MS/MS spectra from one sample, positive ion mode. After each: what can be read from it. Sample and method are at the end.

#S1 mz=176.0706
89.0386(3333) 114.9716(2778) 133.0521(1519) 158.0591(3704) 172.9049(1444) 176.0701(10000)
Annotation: Likely formula C10H9NO2 ([M+H]+, ion C10H10NO2+).
Peak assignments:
- 89.0386 C7H5+ loss of C3H5NO2
- 133.0521 C8H7NO+•
- 158.0591 C10H8NO+ loss of H2O
- 176.0701 C10H10NO2+ precursor
Ranked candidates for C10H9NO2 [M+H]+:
- 0.12 3-[4-(methylamino)phenyl]prop-2-ynoic acid, CNc1ccc(C#CC(=O)O)cc1
- 0.05 2,3-dihydroisoquinoline-5-carboxylic acid, O=C(O)c1cccc2c1=CCNC=2
- 0.05 1,2-dihydroisoquinoline-5-carboxylic acid, O=C(O)c1cccc2c1C=CNC2
- 0.78 not listed

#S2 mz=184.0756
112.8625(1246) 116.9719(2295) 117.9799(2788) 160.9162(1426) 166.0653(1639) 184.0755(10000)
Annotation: The ion is C12H10NO+. Possibly formed in the source.

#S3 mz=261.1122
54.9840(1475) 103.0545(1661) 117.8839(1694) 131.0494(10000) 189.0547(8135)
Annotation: The ion is C15H17O4+. Likely class: Coumarins and derivatives.
Peak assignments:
- 103.0545 C8H7+ loss of C7H10O4
- 131.0494 C9H7O+ loss of C6H10O3
- 189.0547 C11H9O3+ loss of C4H8O
Ranked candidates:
- 0.25 Meranzin, COc1ccc2ccc(=O)oc2c1CC(O)C(C)(C)O as [M+H-H2O]+
- 0.06 Auraptenol, C=C(C)C(O)Cc1c(OC)ccc2ccc(=O)oc12 as [M+H]+
- 0.04 Isomeranzin, COc1ccc2ccc(=O)oc2c1CC(=O)C(C)C as [M+H]+
- 0.03 8-(2,3-dihydroxypentyl)-7-methoxychromen-2-one, CCC(O)C(O)Cc1c(OC)ccc2ccc(=O)oc12 as [M+H-H2O]+
- 0.62 not listed

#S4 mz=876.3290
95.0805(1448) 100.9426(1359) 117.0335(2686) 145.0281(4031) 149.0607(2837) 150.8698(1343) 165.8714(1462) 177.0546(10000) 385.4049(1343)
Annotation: Likely formula C42H50O19 ([M+NH4]+, ion C42H54NO19+).
Peak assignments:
- 117.0335 C8H5O+
- 145.0281 C9H5O2+
- 149.0607 C9H9O2+
- 177.0546 C10H9O3+

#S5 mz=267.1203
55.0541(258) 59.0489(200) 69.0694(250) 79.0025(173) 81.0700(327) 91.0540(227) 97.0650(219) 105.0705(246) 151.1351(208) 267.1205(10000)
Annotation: Tentative composition C12H20NaO5+. This ion alone may not settle the call.
Peak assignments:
- 55.0541 C4H7+
- 59.0489 C3H7O+
- 69.0694 C5H9+ loss of C7H11NaO5
- 79.0025 CH3O4+ loss of C11H17NaO
- 81.0700 C6H9+ loss of C6H11NaO5
- 91.0540 C7H7+ loss of C5H13NaO5
- 97.0650 C6H9O+ loss of C6H11NaO4
- 105.0705 C8H9+ loss of C4H11NaO5
- 267.1205 C12H20NaO5+ precursor

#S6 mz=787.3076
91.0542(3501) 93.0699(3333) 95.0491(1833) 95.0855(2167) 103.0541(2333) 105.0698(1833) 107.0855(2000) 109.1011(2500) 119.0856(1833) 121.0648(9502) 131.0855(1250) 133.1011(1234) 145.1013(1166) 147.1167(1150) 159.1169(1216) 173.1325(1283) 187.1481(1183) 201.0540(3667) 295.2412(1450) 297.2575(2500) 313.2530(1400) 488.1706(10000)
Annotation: Tentative composition C42H47N2O13+. This spectrum alone may not be enough to confirm it.
Peak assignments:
- 91.0542 C7H7+
- 93.0699 C7H9+
- 95.0491 C6H7O+
- 95.0855 C7H11+
- 103.0541 C8H7+
- 105.0698 C8H9+
- 107.0855 C8H11+
- 109.1011 C8H13+
- 119.0856 C9H11+
- 121.0648 C8H9O+
- 131.0855 C10H11+
- 133.1011 C10H13+
- 145.1013 C11H13+
- 147.1167 C11H15+
- 159.1169 C12H15+
- 173.1325 C13H17+
- 187.1481 C14H19+
- 201.0540 C12H9O3+
- 295.2412 C22H31+
- 297.2575 C22H33+
- 313.2530 C22H33O+
- 488.1706 C28H26NO7+

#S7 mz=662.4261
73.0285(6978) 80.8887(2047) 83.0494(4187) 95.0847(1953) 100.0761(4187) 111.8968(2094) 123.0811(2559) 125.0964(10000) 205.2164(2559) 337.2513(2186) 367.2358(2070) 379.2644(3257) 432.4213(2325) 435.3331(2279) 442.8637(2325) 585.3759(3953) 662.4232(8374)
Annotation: Small ions: 125.0964 C8H13O+, 100.0761 C5H10NO+, 83.0494 C5H7O+, 73.0285 C3H5O2+.

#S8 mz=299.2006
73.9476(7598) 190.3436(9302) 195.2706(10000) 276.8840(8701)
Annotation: Tentative composition C20H27O2+. This ion alone may not settle the call. Much of the strong signal is not assigned to this ion.
